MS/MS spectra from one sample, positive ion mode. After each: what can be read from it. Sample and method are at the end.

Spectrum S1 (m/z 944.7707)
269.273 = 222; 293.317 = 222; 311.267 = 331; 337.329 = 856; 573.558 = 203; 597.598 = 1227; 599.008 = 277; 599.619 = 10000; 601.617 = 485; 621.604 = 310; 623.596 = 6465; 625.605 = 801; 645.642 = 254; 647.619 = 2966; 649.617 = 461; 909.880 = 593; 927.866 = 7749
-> Tentative composition C61H102NO6+. It comes off at 26.6 min.

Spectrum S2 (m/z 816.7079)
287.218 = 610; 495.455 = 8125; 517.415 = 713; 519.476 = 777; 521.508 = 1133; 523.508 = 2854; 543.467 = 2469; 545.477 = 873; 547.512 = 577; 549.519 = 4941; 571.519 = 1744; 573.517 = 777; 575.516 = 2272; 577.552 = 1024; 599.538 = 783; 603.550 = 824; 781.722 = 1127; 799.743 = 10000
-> Tentative composition C51H94NO6+. It comes off at 26.6 min.

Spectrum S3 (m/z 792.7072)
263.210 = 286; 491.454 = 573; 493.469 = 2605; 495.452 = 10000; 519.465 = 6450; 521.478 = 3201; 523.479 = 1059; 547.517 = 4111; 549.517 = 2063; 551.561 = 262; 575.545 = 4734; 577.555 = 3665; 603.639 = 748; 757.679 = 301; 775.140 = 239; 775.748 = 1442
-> Tentative composition C49H94NO6+. It comes off at 26.8 min.

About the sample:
Mass spectrometer: LTQ Velos ETD
Method: LC-MS/MS lipidomics positive mode
Run type: pooled QC
Title: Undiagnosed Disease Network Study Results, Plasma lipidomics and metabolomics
